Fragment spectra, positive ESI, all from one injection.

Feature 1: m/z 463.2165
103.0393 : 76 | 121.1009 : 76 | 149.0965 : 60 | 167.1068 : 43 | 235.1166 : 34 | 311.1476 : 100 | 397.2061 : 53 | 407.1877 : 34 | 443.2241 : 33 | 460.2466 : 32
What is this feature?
Tentative composition C21H35O11+. A better scan would help confirm this. (p = 0.77). tR 2.1 min.
Peaks: 407.1877 = C18H31O10+ (C3H4O lost); 397.2061 = C17H33O10+ (C4H2O lost); 311.1476 = C16H23O6+; 235.1166 = C10H19O6+; 167.1068 = C10H15O2+; 149.0965 = C10H13O+; 121.1009 = C9H13+; 103.0393 = C4H7O3+

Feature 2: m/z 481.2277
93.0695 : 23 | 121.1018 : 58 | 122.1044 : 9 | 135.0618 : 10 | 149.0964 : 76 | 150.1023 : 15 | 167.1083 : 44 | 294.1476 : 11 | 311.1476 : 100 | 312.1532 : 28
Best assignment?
Composition C21H37O12+; not identified further. tR 2.1 min.

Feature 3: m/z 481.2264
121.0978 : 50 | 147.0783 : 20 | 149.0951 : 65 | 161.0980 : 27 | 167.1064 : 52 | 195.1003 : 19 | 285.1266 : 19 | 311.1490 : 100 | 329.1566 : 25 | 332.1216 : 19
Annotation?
Composition C21H37O12+; not identified further. A better scan would help confirm this. Some main peaks are unassigned, so the spectrum may be mixed. tR 2.1 min.

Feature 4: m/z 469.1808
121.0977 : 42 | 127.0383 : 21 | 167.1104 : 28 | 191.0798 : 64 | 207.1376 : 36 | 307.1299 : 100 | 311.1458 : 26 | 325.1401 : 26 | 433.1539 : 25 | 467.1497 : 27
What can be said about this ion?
Neutral losses: C6H10O5 to 307.1299. No confident formula. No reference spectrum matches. tR 2.1 min.

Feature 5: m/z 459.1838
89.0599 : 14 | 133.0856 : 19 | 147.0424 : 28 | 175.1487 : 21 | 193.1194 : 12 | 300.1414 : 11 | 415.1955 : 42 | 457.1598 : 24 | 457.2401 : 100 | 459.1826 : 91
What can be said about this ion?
Neutral losses: CO2 to 415.1955. Fragments with one fitting formula: 89.0599 C4H9O2+. No confident formula. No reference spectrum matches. tR 2.1 min.

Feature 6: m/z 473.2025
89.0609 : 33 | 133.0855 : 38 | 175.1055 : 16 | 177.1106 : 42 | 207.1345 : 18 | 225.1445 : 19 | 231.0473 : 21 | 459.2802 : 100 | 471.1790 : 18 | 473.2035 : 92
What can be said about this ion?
Tentative composition C22H33O11+. A better scan would help confirm this. tR 2.1 min.

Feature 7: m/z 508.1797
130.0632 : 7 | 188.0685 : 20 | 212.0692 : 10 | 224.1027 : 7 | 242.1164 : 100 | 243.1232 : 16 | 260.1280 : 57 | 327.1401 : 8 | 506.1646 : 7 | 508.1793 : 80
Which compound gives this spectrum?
C24H30NO11+; most likely C24H29NO11 as [M+H]+. No structure assigned. A better scan would help confirm this. (p = 0.86). tR 2.2 min.
Peaks: 508.1793 = C24H30NO11+ precursor; 327.1401 = C16H23O7+; 260.1280 = C15H18NO3+; 243.1232 = C12H19O5+; 242.1164 = C15H16NO2+; 212.0692 = C13H10NO2+; 188.0685 = C11H10NO2+; 130.0632 = C9H8N+

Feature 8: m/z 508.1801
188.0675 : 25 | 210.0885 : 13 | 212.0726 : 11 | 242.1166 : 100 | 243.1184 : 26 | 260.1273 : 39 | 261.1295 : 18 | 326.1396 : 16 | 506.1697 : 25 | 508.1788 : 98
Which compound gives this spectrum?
C24H30NO11+; most likely C24H29NO11 as [M+H]+. No structure assigned. Likely class: Quinolines and derivatives. (p = 0.87). tR 2.2 min.
Peaks: 508.1788 = C24H30NO11+ precursor; 326.1396 = C19H20NO4+; 260.1273 = C15H18NO3+; 242.1166 = C15H16NO2+

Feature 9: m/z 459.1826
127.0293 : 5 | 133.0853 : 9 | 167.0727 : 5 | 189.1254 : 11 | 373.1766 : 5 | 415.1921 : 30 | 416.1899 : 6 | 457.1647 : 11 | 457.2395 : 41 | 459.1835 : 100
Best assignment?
Neutral losses: CO2 to 415.1921. No confident formula. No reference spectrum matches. tR 2.2 min.

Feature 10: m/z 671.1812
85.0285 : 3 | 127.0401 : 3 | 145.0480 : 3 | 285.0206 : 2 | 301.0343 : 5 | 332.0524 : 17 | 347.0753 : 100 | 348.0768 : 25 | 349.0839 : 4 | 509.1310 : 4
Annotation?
C29H35O18+; most likely C29H34O18 as [M+H]+. No structure assigned. Likely class: Flavonoids. (p = 0.98). tR 2.3 min.
Peaks: 349.0839 = C24H13O3+; 347.0753 = C17H15O8+; 301.0343 = C15H9O7+
Possible structures for C29H34O18 [M+H]+ (probability): COc1cc(-c2oc3cc(O)c(OC)c(O)c3c(=O)c2OC2OC(COC3OC(CO)C(O)C(O)C3O)C(O)C(O)C2O)ccc1O: 0.08; Limocitrin 3-O-sophoroside, COc1cc(-c2oc3c(OC)c(O)cc(O)c3c(=O)c2OC2OC(CO)C(O)C(O)C2OC2OC(CO)C(O)C(O)C2O)ccc1O: 0.03; COc1cc(-c2oc3c(OC)c(O)cc(O)c3c(=O)c2OC2OC(COC3OC(CO)C(O)C(O)C3O)C(O)C(O)C2O)ccc1O (in silico): 0.03; none of these: 0.86

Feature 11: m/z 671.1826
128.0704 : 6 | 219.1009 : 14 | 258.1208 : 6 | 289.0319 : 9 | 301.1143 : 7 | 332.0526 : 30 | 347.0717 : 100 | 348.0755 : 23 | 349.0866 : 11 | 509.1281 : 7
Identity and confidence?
C29H35O18+; most likely C29H34O18 as [M+H]+. No structure assigned. Likely class: Flavonoids. (p = 0.78). tR 2.3 min.
Peaks: 509.1281 = C23H25O13+; 349.0866 = C24H13O3+; 301.1143 = C10H21O10+; 289.0319 = C14H9O7+; 219.1009 = C13H15O3+

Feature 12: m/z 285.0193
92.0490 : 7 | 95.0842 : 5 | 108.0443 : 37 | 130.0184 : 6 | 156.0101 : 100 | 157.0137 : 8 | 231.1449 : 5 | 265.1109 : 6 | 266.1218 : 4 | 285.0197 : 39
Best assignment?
Likely Sulfachloropyridazine, Nc1ccc(S(=O)(=O)Nc2ccc(Cl)nn2)cc1 (C10H9ClN4O2S, [M+H]+). Likely class: Benzene and substituted derivatives. A better scan would help confirm this. (p = 0.77). tR 2.3 min.
Peaks: 285.0197 = C10H10ClN4O2S+ precursor; 156.0101 = C6H6NO2S+ (piece *S(=O)(=O)c1ccc(N)cc1); 108.0443 = C6H6NO+; 92.0490 = C6H6N+ (piece *c1ccc(N)cc1)
Possible structures for C10H9ClN4O2S [M+H]+ (probability): Sulfachloropyridazine, Nc1ccc(S(=O)(=O)Nc2ccc(Cl)nn2)cc1: 0.77; Sulfaclozine, Nc1ccc(S(=O)(=O)Nc2cncc(Cl)n2)cc1: 0.10; none of these: 0.13

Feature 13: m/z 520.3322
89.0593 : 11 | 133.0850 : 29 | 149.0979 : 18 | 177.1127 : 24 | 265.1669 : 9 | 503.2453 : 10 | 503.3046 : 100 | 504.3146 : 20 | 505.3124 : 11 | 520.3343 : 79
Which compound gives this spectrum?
Likely undecaethylene glycol, OCCOCCOCCOCCOCCOCCOCCOCCOCCOCCOCCO (C22H46O12, [M+NH4]+). A better scan would help confirm this. (p = 0.74). tR 2.3 min.
Peaks: 520.3343 = C22H50NO12+ precursor; 503.3046 = C22H47O12+ (NH3 lost); 177.1127 = C8H17O4+ (piece *CCOCCOCCOCCO); 133.0850 = C6H13O3+ (piece *CCOCCOCCO); 89.0593 = C4H9O2+ (piece *CCOCCO)
Possible structures for C22H46O12 [M+NH4]+ (probability): undecaethylene glycol, OCCOCCOCCOCCOCCOCCOCCOCCOCCOCCOCCO: 0.74; none of these: 0.26

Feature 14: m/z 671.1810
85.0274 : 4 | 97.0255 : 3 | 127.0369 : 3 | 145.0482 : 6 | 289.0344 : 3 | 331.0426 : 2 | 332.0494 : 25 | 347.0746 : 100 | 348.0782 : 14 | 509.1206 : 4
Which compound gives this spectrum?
C29H35O18+; most likely C29H34O18 as [M+H]+. No structure assigned. Likely class: Flavonoids. (p = 0.95). tR 2.4 min.
Peaks: 347.0746 = C17H15O8+; 145.0482 = C6H9O4+
Possible structures for C29H34O18 [M+H]+ (probability): COc1cc(-c2oc3cc(O)c(OC)c(O)c3c(=O)c2OC2OC(COC3OC(CO)C(O)C(O)C3O)C(O)C(O)C2O)ccc1O: 0.08; Limocitrin 3-O-sophoroside, COc1cc(-c2oc3c(OC)c(O)cc(O)c3c(=O)c2OC2OC(CO)C(O)C(O)C2OC2OC(CO)C(O)C(O)C2O)ccc1O: 0.03; COc1cc(-c2oc3c(OC)c(O)cc(O)c3c(=O)c2OC2OC(COC3OC(CO)C(O)C(O)C3O)C(O)C(O)C2O)ccc1O (in silico): 0.03; none of these: 0.86

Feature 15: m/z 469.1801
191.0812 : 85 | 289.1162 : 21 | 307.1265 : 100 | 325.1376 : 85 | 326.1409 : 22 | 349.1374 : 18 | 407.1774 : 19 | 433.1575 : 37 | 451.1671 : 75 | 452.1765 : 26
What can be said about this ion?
Neutral losses: H2O to 451.1671, 2 H2O to 433.1575, C6H10O5 to 307.1265, C6H12O6 to 289.1162. Tentative formulas, best first: C21H29N2O10+ 0.46. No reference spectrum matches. tR 2.4 min.

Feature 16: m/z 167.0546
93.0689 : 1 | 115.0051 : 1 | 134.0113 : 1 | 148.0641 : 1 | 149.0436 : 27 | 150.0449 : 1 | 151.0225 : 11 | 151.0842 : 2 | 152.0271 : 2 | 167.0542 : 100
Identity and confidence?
C5H11O6+; most likely C5H10O6 as [M+H]+. No structure assigned. A better scan would help confirm this. (p = 0.78). tR 2.4 min.
Peaks: 167.0542 = C5H11O6+ precursor; 151.0225 = C4H7O6+ (CH4 lost); 149.0436 = C5H9O5+ (H2O lost)
Possible structures for C5H10O6 [M+H]+ (probability): Xylonic acid, O=C(O)C(O)C(O)C(O)CO: 0.24; Xylan,Birch, OC1OC(O)C(O)C(O)C1O: 0.05; none of these: 0.71

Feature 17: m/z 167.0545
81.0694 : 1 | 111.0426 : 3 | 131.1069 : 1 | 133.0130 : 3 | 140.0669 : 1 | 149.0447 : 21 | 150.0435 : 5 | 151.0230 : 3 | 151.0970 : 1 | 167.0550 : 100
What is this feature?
C5H11O6+; most likely C5H10O6 as [M+H]+. No structure assigned. A better scan would help confirm this. (p = 0.78). tR 2.4 min.
Peaks: 167.0550 = C5H11O6+ precursor; 151.0230 = C4H7O6+ (CH4 lost); 149.0447 = C5H9O5+ (H2O lost); 133.0130 = C4H5O5+ (CH6O lost)
Possible structures for C5H10O6 [M+H]+ (probability): Xylonic acid, O=C(O)C(O)C(O)C(O)CO: 0.24; Xylan,Birch, OC1OC(O)C(O)C(O)C1O: 0.05; none of these: 0.71

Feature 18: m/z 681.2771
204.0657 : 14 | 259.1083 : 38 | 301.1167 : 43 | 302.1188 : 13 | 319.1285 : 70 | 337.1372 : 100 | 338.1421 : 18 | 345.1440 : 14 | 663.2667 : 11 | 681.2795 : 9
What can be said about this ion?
Neutral losses: H2O to 663.2667. Tentative formulas, best first: C34H41N4O11+ 0.14; C39H41N2O9+ 0.08. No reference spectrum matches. tR 2.4 min.

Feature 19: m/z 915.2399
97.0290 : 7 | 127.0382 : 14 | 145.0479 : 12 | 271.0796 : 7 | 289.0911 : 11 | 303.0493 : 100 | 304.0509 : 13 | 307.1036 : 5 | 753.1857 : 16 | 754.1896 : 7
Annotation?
C39H47O25+; most likely C39H46O25 as [M+H]+. No structure assigned. (p = 0.89). tR 2.5 min.
Peaks: 753.1857 = C33H37O20+; 307.1036 = C12H19O9+; 303.0493 = C15H11O7+; 289.0911 = C12H17O8+; 271.0796 = C12H15O7+; 145.0479 = C6H9O4+; 127.0382 = C6H7O3+; 97.0290 = C5H5O2+

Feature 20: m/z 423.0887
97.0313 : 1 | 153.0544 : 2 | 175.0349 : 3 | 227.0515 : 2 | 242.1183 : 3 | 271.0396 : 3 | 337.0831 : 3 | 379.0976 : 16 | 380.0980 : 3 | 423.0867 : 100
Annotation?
Tentative composition C17H20NaO11+. (p = 0.60). tR 2.5 min.
Peaks: 423.0867 = C17H20NaO11+ precursor; 379.0976 = C16H20NaO9+ (CO2 lost); 271.0396 = C9H12NaO8+; 227.0515 = C8H12NaO6+; 175.0349 = C8H8NaO3+; 153.0544 = C8H9O3+

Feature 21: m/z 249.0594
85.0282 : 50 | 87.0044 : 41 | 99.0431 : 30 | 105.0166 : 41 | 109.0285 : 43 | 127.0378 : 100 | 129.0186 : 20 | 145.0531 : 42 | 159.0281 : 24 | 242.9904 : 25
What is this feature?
Tentative composition C9H13O8+. This ion alone may not settle the call. (p = 0.89). tR 2.5 min.
Peaks: 159.0281 = C6H7O5+ (C3H6O3 lost); 129.0186 = C5H5O4+; 127.0378 = C6H7O3+; 109.0285 = C6H5O2+; 105.0166 = C3H5O4+; 99.0431 = C5H7O2+; 85.0282 = C4H5O2+

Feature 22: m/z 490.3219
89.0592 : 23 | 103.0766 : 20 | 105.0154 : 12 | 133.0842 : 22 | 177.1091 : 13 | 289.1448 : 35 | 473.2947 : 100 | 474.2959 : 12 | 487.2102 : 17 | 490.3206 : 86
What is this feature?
Tentatively COCCOCCOCCOCCOCCOCCOCCOCCOCCOCCO (C21H44O11, [M+NH4]+). A better scan would help confirm this. (p = 0.60). tR 2.6 min.
Peaks: 490.3206 = C21H48NO11+ precursor; 473.2947 = C21H45O11+ (NH3 lost); 133.0842 = C6H13O3+; 89.0592 = C4H9O2+
Possible structures for C21H44O11 [M+NH4]+ (probability): COCCOCCOCCOCCOCCOCCOCCOCCOCCOCCO: 0.60; none of these: 0.40

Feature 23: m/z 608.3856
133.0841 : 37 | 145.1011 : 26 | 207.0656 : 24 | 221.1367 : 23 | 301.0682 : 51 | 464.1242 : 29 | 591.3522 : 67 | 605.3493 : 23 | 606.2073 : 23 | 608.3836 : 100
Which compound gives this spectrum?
Tentative composition C26H58NO14+. tR 2.6 min.

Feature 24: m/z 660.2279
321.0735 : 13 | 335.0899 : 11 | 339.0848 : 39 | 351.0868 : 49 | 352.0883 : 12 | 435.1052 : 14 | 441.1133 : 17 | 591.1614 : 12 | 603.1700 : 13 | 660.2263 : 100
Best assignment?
Tentative formulas, best first: C32H38NO14+ 0.29. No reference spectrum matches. tR 2.6 min.

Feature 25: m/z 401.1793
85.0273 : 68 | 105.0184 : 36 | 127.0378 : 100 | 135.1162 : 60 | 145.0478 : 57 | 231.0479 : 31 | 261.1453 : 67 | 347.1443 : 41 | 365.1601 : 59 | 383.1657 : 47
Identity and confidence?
C19H29O9+; most likely C19H28O9 as [M+H]+. No structure assigned. Likely class: Prenol lipids. (p = 0.90). tR 2.6 min.
Peaks: 383.1657 = C19H27O8+ (H2O lost); 365.1601 = C19H25O7+ (2 H2O lost); 347.1443 = C19H23O6+ (3 H2O lost); 261.1453 = C16H21O3+; 231.0479 = C9H11O7+; 145.0478 = C6H9O4+; 135.1162 = C10H15+; 127.0378 = C6H7O3+; 105.0184 = C3H5O4+; 85.0273 = C4H5O2+

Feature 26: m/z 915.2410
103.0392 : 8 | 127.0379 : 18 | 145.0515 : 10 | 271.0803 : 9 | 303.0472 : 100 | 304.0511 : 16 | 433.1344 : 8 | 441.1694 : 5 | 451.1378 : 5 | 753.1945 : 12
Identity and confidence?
C39H47O25+; most likely C39H46O25 as [M+H]+. No structure assigned. (p = 0.88). tR 2.6 min.
Peaks: 451.1378 = C25H23O8+; 441.1694 = C28H25O5+; 433.1344 = C18H25O12+; 303.0472 = C15H11O7+; 271.0803 = C12H15O7+; 127.0379 = C6H7O3+; 103.0392 = C4H7O3+

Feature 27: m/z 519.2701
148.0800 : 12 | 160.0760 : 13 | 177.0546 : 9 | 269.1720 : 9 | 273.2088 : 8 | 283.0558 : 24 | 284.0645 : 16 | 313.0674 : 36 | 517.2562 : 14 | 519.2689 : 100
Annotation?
C27H39N2O8+; most likely C27H38N2O8 as [M+H]+. No structure assigned. A better scan would help confirm this. (p = 0.72). tR 2.6 min.
Peaks: 519.2689 = C27H39N2O8+ precursor; 313.0674 = C12H13N2O8+; 177.0546 = C10H9O3+; 160.0760 = C10H10NO+

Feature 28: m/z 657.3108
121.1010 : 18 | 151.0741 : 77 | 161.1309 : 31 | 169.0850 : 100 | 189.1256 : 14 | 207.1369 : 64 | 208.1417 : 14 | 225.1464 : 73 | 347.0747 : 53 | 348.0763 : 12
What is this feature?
Tentative composition C32H49O14+. (p = 0.62). tR 2.7 min.
Peaks: 347.0747 = C17H15O8+; 225.1464 = C13H21O3+; 207.1369 = C13H19O2+; 189.1256 = C13H17O+; 169.0850 = C9H13O3+; 161.1309 = C12H17+; 151.0741 = C9H11O2+; 121.1010 = C9H13+

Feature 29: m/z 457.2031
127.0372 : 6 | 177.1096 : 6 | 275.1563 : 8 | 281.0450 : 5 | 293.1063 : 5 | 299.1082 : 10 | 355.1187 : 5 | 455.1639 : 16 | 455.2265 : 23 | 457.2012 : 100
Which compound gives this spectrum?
No confident formula. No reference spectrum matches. tR 2.7 min.

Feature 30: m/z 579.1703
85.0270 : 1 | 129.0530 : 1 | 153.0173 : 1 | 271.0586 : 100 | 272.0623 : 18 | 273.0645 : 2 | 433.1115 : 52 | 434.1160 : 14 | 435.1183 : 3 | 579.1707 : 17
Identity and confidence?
Tentatively Isorhoifolin, CC1OC(OCC2OC(Oc3cc(O)c4c(=O)cc(-c5ccc(O)cc5)oc4c3)C(O)C(O)C2O)C(O)C(O)C1O or a related isomer (C27H30O14, [M+H]+). (p = 0.68). tR 2.7 min.
Peaks: 579.1707 = C27H31O14+ precursor; 433.1115 = C21H21O10+; 271.0586 = C15H11O5+
Possible structures for C27H30O14 [M+H]+ (probability): Isorhoifolin, CC1OC(OCC2OC(Oc3cc(O)c4c(=O)cc(-c5ccc(O)cc5)oc4c3)C(O)C(O)C2O)C(O)C(O)C1O: 0.68; none of these: 0.32

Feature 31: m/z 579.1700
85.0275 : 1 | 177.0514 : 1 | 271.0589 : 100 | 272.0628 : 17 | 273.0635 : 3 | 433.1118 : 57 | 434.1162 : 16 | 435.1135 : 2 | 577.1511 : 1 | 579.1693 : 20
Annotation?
Tentatively Isorhoifolin, CC1OC(OCC2OC(Oc3cc(O)c4c(=O)cc(-c5ccc(O)cc5)oc4c3)C(O)C(O)C2O)C(O)C(O)C1O or a related isomer (C27H30O14, [M+H]+). (p = 0.68). tR 2.7 min.
Peaks: 579.1693 = C27H31O14+ precursor; 433.1118 = C21H21O10+; 271.0589 = C15H11O5+
Possible structures for C27H30O14 [M+H]+ (probability): Isorhoifolin, CC1OC(OCC2OC(Oc3cc(O)c4c(=O)cc(-c5ccc(O)cc5)oc4c3)C(O)C(O)C2O)C(O)C(O)C1O: 0.68; none of these: 0.32

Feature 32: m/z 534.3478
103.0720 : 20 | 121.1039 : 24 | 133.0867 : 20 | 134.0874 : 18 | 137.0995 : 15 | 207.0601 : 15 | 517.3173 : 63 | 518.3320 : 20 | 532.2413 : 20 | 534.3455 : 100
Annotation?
Tentative composition C23H52NO12+. A better scan would help confirm this. tR 2.7 min.

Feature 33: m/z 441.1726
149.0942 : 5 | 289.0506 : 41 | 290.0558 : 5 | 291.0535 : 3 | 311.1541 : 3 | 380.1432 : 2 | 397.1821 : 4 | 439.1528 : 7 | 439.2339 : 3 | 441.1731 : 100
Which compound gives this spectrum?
Tentative composition C19H30NaO10+. (p = 0.62). tR 2.7 min.
Peaks: 441.1731 = C19H30NaO10+ precursor; 397.1821 = C18H30NaO8+ (CO2 lost); 289.0506 = C9H14NaO9+

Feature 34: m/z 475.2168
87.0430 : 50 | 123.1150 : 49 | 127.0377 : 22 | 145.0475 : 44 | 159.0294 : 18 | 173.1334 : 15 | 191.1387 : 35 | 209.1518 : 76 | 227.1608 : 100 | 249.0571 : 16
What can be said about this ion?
C22H35O11+; most likely C22H34O11 as [M+H]+. No structure assigned. (p = 0.82). tR 2.7 min.
Peaks: 249.0571 = C9H13O8+; 209.1518 = C13H21O2+; 173.1334 = C13H17+; 159.0294 = C6H7O5+; 145.0475 = C6H9O4+; 127.0377 = C6H7O3+; 123.1150 = C9H15+; 87.0430 = C4H7O2+

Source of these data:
Species: Citrus sinensis
MS platform: maXis 4G
Sample: material: leaf; extract: ethanol (100%)
Project: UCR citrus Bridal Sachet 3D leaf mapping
